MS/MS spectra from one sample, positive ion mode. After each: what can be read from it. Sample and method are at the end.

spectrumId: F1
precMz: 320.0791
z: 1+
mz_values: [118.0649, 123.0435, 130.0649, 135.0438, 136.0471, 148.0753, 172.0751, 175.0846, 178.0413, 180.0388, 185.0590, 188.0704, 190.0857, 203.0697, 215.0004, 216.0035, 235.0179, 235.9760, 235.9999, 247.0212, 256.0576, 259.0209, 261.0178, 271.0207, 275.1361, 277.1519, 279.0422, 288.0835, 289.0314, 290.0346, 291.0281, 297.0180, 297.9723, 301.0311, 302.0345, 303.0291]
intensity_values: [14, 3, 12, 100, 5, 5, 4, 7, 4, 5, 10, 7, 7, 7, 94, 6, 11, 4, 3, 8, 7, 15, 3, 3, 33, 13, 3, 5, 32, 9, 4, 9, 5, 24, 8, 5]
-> By mass alone: 130.0649 C9H8N+, 118.0649 C8H8N+. No formula scored well. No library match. RT = 1.7 min

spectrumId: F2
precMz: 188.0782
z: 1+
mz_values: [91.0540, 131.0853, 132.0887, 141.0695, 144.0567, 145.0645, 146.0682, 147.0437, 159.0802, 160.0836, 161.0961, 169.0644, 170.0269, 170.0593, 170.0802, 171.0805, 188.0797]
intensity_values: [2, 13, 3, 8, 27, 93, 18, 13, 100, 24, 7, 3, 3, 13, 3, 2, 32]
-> The ion is C12H11O2+. The selected precursor is its M+1 isotope peak. RT = 1.8 min

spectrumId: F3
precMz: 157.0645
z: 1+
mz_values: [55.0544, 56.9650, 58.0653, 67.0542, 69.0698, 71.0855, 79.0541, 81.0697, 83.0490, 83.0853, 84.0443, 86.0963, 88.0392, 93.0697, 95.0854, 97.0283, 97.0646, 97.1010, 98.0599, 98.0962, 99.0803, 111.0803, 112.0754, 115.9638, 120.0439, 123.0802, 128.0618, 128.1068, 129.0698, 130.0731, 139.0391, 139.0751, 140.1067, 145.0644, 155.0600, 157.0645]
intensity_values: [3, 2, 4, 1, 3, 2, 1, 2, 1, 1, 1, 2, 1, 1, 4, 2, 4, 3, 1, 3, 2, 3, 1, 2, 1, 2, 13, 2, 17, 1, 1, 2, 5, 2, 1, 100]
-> Losses from the precursor: CO to 129.0698. By mass alone: 129.0698 C10H9+, 95.0854 C7H11+, 93.0697 C7H9+, 83.0853 C6H11+, 81.0697 C6H9+, 79.0541 C6H7+, 55.0544 C4H7+. No formula scored well. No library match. RT = 1.8 min

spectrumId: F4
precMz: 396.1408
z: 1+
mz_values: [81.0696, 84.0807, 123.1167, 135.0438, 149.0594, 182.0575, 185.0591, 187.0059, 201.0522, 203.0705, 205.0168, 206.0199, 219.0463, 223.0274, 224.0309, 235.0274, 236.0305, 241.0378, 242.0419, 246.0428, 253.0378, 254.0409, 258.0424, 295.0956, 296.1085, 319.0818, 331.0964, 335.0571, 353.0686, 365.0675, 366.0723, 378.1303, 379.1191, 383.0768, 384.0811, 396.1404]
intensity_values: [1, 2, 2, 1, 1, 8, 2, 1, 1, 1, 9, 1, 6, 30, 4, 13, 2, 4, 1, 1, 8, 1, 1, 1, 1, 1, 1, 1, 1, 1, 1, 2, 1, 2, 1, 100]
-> By mass alone: 123.1167 C9H15+, 84.0807 C5H10N+. No formula scored well. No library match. RT = 1.9 min

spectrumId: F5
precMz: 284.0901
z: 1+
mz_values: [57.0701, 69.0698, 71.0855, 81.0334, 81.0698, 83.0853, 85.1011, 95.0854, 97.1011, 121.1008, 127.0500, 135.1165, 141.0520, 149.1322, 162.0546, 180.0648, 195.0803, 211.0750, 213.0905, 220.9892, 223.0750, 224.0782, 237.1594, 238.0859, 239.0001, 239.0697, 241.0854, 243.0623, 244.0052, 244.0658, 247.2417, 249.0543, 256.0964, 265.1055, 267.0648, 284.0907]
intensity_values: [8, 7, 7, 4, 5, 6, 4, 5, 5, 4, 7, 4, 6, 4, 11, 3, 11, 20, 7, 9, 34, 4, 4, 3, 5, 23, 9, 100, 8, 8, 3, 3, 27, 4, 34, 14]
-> Losses from the precursor: NH3 to 267.0648, CO to 256.0964, CH3NO to 239.0697. By mass alone: 127.0500 C5H7N2O2+, 95.0854 C7H11+, 83.0853 C6H11+, 71.0855 C5H11+, 69.0698 C5H9+, 57.0701 C4H9+. No formula scored well. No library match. RT = 1.9 min

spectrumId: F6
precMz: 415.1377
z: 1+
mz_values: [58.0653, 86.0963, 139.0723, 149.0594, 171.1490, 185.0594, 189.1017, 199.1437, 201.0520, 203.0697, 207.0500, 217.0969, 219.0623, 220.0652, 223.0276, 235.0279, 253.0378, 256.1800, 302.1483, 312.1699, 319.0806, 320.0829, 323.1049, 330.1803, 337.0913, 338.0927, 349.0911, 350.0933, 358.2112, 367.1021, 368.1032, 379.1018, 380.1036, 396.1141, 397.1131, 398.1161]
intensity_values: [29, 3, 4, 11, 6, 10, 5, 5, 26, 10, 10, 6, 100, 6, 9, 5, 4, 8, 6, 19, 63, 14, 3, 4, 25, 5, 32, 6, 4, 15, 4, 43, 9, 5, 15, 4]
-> Losses from the precursor: C6H6 to 337.0913. By mass alone: 171.1490 C9H19N2O+, 58.0653 C3H8N+. No formula scored well. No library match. RT = 1.9 min

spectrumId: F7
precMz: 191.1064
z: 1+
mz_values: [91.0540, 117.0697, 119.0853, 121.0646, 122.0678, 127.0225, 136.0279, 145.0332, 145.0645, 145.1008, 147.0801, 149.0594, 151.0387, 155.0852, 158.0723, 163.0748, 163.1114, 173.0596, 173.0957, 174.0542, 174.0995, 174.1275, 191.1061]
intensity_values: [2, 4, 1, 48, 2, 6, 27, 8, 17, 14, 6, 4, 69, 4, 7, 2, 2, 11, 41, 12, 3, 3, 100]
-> The ion is C12H15O2+. RT = 1.9 min

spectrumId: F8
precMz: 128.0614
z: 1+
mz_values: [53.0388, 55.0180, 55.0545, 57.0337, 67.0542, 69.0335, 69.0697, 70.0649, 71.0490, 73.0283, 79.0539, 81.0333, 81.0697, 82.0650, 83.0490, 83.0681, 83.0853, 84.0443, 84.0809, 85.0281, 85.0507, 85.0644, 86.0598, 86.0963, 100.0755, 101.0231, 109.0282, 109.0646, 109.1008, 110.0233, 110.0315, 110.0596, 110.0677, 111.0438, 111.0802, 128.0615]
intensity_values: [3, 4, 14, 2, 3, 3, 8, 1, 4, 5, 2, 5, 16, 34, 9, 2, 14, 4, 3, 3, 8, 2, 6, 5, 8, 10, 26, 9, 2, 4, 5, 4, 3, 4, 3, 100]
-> By mass alone: 67.0542 C5H7+, 53.0388 C4H5+. No formula scored well. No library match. RT = 2.0 min

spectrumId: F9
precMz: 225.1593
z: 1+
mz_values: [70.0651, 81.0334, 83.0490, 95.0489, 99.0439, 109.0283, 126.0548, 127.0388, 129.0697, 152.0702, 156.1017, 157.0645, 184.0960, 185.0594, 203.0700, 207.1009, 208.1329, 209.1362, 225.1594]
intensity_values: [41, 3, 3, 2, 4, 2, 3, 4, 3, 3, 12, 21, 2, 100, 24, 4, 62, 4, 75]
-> Likely formula C12H20N2O2 ([M+H]+, ion C12H21N2O2+). RT = 2.0 min

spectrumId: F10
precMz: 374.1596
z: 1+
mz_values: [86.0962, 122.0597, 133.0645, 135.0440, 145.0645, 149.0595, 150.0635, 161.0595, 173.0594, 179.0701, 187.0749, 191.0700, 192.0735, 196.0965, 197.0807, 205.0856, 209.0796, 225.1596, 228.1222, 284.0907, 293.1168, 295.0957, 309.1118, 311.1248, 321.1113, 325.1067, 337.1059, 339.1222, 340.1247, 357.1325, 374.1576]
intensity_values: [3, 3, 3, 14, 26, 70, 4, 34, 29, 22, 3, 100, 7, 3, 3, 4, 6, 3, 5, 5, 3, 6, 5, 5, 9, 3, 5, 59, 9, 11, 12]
assignment: [null, null, null, "C8H7O2+", "C10H9O+", "C9H9O2+", null, "C10H9O2+", "C11H9O2+", "C10H11O3+ (loss of C10H13NO3)", null, "C11H11O3+ (loss of C9H13NO3)", null, null, null, "C12H13O3+ (loss of C8H11NO3)", "C11H13O4+ (loss of C9H11NO2)", null, "C11H18NO4+ (loss of C9H6O2)", "C16H14NO4+ (loss of C4H10O2)", null, "C18H15O4+ (loss of C2H9NO2)", "C19H17O4+ (loss of CH7NO2)", null, "C20H17O4+ (loss of 2 H2O + NH3)", null, null, "C20H19O5+ (loss of H2O + NH3)", null, "C20H21O6+ (loss of NH3)", "precursor"]
-> Tentatively Cubebin, OC1OCC(Cc2ccc3c(c2)OCO3)C1Cc1ccc2c(c1)OCO2 or a related isomer (C20H20O6, [M+NH4]+). RT = 2.0 min.
Structure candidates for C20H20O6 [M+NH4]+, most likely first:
- Cubebin, OC1OCC(Cc2ccc3c(c2)OCO3)C1Cc1ccc2c(c1)OCO2 (0.40)
- Melianoninol, COc1ccc2c(c1)C(CO)C(c1cc(O)c(C=CC=O)cc1OC)O2 (0.04)
- dihydrosesamin, OCC1C(Cc2ccc3c(c2)OCO3)COC1c1ccc2c(c1)OCO2 (0.04)
- not listed (0.52)

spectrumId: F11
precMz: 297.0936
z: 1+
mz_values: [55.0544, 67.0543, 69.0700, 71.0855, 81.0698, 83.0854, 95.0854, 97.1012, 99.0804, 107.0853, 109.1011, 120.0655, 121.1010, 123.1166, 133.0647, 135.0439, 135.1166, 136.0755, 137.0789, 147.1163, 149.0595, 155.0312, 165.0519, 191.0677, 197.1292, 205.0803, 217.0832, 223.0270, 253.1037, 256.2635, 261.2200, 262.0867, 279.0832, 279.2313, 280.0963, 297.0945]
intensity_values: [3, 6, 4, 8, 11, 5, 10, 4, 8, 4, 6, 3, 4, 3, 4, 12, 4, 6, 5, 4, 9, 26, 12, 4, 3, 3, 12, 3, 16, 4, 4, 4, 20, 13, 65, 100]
assignment: ["C4H7+", "C5H7+", "C5H9+", "C5H11+", "C6H9+", "C6H11+", "C7H11+", "C7H13+ (loss of C5H5NaO7)", "C6H11O+ (loss of C6H7NaO6)", "C8H11+ (loss of C4H7NaO7)", "C8H13+ (loss of C4H5NaO7)", null, null, "C9H15+ (loss of C3H3NaO7)", "C9H9O+ (loss of C3H9NaO6)", "C8H7O2+ (loss of C4H11NaO5)", "C10H15+ (loss of C2H3NaO7)", null, null, null, "C9H9O2+ (loss of C3H9NaO5)", "C5H8NaO4+ (loss of C7H10O3)", "C7H10NaO3+ (loss of C5H8O4)", "C9H12NaO3+ (loss of C3H6O4)", null, null, "C11H14NaO3+ (loss of CH4O4)", null, "C11H18NaO5+ (loss of CO2)", null, null, null, "C12H16NaO6+ (loss of H2O)", null, null, "precursor"]
-> Best ion formula, uncertain: C12H18NaO7+. Another ion of the same compound would help confirm this. RT = 2.1 min

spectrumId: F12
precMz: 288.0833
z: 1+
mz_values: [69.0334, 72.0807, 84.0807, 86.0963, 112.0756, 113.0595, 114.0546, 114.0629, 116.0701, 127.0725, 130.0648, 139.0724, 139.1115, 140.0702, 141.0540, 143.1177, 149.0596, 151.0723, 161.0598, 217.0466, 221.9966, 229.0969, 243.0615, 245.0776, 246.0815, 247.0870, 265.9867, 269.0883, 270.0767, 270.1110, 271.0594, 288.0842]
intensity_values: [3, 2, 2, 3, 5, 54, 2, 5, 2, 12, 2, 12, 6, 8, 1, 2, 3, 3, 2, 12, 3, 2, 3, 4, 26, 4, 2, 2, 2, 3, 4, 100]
assignment: ["C4H5O+", null, null, "C5H12N+", "C6H10NO+ (loss of C7H5NaO4)", "C6H9O2+ (loss of C7H6NNaO3)", "C5H8NO2+ (loss of C8H7NaO3)", null, "C5H10NO2+ (loss of C8H5NaO3)", null, null, null, null, "C7H10NO2+ (loss of C6H5NaO3)", null, null, "C9H9O2+ (loss of C4H6NNaO3)", "C7H12NaO2+ (loss of C6H3NO3)", null, "C10H10NaO4+ (loss of C3H5NO)", null, null, "C12H12NaO4+ (loss of CH3NO)", "C12H14NaO4+ (loss of HNCO)", null, null, null, null, null, null, null, "precursor"]
-> Best ion formula, uncertain: C13H15NNaO5+. RT = 2.1 min

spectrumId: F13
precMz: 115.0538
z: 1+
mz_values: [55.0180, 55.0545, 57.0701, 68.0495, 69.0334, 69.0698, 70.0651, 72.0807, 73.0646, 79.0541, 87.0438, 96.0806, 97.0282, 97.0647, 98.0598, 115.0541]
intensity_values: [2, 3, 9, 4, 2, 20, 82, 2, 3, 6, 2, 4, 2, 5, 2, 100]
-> No formula scored well. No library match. RT = 2.3 min

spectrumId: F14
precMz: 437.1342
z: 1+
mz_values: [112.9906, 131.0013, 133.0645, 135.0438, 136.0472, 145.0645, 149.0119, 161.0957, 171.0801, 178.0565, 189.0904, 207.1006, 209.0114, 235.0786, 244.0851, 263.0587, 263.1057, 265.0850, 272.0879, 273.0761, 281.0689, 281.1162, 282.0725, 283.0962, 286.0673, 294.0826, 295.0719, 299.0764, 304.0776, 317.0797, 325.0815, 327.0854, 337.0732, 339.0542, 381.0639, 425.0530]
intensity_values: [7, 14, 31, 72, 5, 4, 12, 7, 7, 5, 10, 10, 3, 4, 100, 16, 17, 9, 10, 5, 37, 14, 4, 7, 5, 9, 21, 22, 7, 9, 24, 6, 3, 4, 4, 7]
assignment: ["CH5O4S+", null, "C9H9O+", "C8H7O2+", null, "C10H9O+", null, "C11H13O+", null, null, "C12H13O2+", "C12H15O3+", null, null, "C7H18NO6S+ (loss of C11H8NNaO)", "C10H15O6S+ (loss of C8H11N2NaO)", "C10H19N2O4S+ (loss of C8H7NaO3)", null, "C13H15NNaO4+ (loss of C5H11NO3S)", null, "C10H17O7S+ (loss of C8H9N2Na)", "C10H21N2O5S+ (loss of C8H5NaO2)", null, null, "C13H13NNaO5+ (loss of C5H13NO2S)", null, "C11H16N2NaO4S+ (loss of C7H10O3)", null, "C13H15NNaO6+ (loss of C5H11NOS)", "C12H17N2O6S+ (loss of C6H9NaO)", "C12H18N2NaO5S+ (loss of C6H8O2)", null, null, null, null, null]
-> Best ion formula, uncertain: C18H26N2NaO7S+. Another ion of the same compound would help confirm this. RT = 2.4 min

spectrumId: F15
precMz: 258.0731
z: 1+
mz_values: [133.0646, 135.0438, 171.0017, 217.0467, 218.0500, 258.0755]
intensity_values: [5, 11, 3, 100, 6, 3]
assignment: ["C9H9O+ (loss of C3H4NNaO3)", "C8H7O2+ (loss of C4H6NNaO2)", null, "C10H10NaO4+ (loss of C2H3N)", null, "precursor"]
-> Best ion formula, uncertain: C12H13NNaO4+. Another ion of the same compound would help confirm this. RT = 2.4 min

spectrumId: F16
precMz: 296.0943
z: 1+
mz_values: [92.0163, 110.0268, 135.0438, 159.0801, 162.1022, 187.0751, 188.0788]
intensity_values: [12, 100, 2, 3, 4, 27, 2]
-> Tentative formulas, best first: C14H18NO4S+ (score 0.86, explains 73%). If right, neutral C14H17NO4S, [M+H]+. If C14H18NO4S+: fragment formulas: 187.0751 C12H11O2+, 110.0268 C2H8NO2S+, 92.0163 C2H6NOS+. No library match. RT = 2.5 min

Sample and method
Organism or sample type: Alternaria
Instrument: Q Exactive
Study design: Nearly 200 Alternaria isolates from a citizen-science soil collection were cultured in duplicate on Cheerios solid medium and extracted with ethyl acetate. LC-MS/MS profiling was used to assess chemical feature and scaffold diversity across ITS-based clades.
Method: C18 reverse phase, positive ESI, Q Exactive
Extract: ethyl acetate
Time: 3 weeks
Material: fungal culture extract
Title: Chemical and Genetic Fungal Diversity
